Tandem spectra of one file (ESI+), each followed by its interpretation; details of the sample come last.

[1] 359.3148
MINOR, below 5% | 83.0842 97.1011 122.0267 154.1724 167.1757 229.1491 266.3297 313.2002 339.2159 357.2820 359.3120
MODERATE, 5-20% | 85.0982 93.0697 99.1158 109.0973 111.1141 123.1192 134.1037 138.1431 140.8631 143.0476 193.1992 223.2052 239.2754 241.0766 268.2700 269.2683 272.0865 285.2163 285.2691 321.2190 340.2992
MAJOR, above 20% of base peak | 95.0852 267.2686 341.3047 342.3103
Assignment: Likely the lipid MG 18:0 (C21H42O4, [M+H]+). Retention time: 633 s.
Peak formulas, by exact mass: 83.0842 C6H11+; 93.0697 C7H9+; 95.0852 C7H11+; 97.1011 C7H13+; 99.1158 C7H15+; 267.2686 C18H35O+; 341.3047 C21H41O3+; 359.3120 precursor

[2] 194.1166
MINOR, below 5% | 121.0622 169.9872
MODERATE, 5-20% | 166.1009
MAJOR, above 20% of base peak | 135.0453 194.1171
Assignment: Tentative composition C11H16NO2+. Retention time: 635 s.

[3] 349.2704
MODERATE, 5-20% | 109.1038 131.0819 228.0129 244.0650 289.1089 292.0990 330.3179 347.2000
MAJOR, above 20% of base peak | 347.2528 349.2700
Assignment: Ion formula C20H38NaO3+; adduct and structure open. This ion alone may not settle the call. Retention time: 636 s.

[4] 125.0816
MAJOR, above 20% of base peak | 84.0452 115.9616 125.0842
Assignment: Tentative composition C5H9N4+. This scan alone may not settle the call. Retention time: 637 s.

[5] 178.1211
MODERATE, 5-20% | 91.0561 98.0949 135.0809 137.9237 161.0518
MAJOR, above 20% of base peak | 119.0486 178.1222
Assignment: C11H16NO+; most likely C11H15NO as [M+H]+. No structure assigned. Retention time: 638 s.
Peak formulas, by exact mass: 98.0949 C6H12N+; 119.0486 C8H7O+; 135.0809 C9H11O+; 178.1222 precursor

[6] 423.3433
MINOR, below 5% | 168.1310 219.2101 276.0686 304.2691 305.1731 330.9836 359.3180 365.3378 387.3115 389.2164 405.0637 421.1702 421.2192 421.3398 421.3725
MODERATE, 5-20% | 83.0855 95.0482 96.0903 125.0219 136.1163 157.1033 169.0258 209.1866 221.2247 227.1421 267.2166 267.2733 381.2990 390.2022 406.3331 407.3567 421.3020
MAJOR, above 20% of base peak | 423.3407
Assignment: Precursor loses C3H6 to 381.2990. Fragments with one fitting formula: 83.0855 C6H11+. Retention time: 639 s.

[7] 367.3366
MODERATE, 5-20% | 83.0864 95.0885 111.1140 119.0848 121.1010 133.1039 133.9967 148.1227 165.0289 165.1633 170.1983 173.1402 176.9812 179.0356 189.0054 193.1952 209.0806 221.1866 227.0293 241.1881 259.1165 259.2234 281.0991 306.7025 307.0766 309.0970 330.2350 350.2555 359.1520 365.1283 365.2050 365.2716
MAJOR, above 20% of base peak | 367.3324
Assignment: Tentative composition C27H43+. This scan alone may not settle the call. Retention time: 642 s.

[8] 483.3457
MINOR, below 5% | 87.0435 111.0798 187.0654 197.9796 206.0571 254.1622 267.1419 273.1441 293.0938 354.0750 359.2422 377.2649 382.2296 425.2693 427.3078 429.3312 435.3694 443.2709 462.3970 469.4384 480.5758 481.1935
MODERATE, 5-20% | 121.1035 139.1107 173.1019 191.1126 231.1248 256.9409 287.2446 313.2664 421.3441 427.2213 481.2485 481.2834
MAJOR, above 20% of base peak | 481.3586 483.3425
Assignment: Fragments with one fitting formula: 87.0435 C4H7O2+. Retention time: 643 s.

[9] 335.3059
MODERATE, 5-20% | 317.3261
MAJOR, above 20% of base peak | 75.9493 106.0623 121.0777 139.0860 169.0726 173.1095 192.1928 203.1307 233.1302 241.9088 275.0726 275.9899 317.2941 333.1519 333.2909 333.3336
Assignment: Tentative composition C21H39N2O+. This scan alone may not settle the call. Retention time: 644 s.

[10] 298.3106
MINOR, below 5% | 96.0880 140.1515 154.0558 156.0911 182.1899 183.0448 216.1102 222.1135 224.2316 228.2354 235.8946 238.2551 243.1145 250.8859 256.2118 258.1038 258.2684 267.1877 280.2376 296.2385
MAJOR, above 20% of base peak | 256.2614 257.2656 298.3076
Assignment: C19H40NO+; most likely C19H39NO as [M+H]+. No structure assigned. This scan alone may not settle the call. Retention time: 645 s.
Peak formulas, by exact mass: 256.2614 C16H34NO+; 298.3076 precursor
Structure candidates for C19H39NO [M+H]+, most likely first: Palmitoylisopropylamide, CCCCCCCCCCCCCCCC(=O)NC(C)C 30%; something else 70%

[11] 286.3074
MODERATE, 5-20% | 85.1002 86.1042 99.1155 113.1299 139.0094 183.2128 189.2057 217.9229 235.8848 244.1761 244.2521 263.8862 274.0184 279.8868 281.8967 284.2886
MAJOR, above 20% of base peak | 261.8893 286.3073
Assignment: Tentative composition C18H40NO+. This scan alone may not settle the call. Retention time: 649 s.

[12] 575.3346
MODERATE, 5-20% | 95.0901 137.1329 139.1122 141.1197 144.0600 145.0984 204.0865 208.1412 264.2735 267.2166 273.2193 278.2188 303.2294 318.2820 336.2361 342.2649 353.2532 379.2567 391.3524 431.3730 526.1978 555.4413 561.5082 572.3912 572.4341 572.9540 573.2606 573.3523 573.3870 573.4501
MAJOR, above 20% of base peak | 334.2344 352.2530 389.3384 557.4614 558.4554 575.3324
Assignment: Fragments with one fitting formula: 139.1122 C9H15O+, 137.1329 C10H17+. Retention time: 650 s.

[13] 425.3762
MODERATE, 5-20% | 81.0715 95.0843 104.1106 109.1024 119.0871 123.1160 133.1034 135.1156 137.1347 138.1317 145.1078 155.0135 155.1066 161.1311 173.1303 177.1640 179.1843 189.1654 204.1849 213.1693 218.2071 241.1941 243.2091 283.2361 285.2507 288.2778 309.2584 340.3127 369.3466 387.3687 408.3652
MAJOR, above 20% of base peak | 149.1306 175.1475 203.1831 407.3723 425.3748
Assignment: Ion formula C30H49O+; adduct and structure open. Retention time: 655 s.

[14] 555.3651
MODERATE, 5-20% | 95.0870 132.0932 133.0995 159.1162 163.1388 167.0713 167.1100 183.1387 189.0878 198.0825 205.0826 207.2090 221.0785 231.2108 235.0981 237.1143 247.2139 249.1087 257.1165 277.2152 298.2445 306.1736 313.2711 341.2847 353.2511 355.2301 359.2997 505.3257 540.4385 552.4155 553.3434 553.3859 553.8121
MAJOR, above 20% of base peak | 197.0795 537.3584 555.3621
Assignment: Tentative composition C34H51O6+. Retention time: 655 s.
Peak formulas, by exact mass: 133.0995 C10H13+; 159.1162 C12H15+; 183.1387 C11H19O2+; 197.0795 C10H13O4+; 207.2090 C15H27+; 221.0785 C12H13O4+; 231.2108 C17H27+; 249.1087 C14H17O4+; 257.1165 C16H17O3+; 277.2152 C18H29O2+; 313.2711 C19H37O3+; 341.2847 C24H37O+; 505.3257 C33H45O4+; 537.3584 C34H49O5+; 555.3621 precursor

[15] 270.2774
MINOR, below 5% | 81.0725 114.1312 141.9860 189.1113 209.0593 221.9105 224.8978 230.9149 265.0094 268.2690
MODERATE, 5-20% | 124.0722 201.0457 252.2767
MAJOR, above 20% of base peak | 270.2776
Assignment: Ion formula C17H36NO+; adduct and structure open. This scan alone may not settle the call. Retention time: 655 s.

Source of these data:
Sample origin: Mus musculus
Acquired on: maXis
Preparation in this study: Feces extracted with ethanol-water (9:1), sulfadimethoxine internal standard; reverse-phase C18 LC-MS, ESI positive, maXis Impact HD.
Time: 5 months
Extract: ethanol-water (9:1)
Treatment: high-fat diet
Material: feces
Health: FVB, NASH driven HCC, no IgA
Genotype: Iga knockout
Method: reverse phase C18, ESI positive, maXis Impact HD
Strain: FVB
Antibiotics: none
Dataset: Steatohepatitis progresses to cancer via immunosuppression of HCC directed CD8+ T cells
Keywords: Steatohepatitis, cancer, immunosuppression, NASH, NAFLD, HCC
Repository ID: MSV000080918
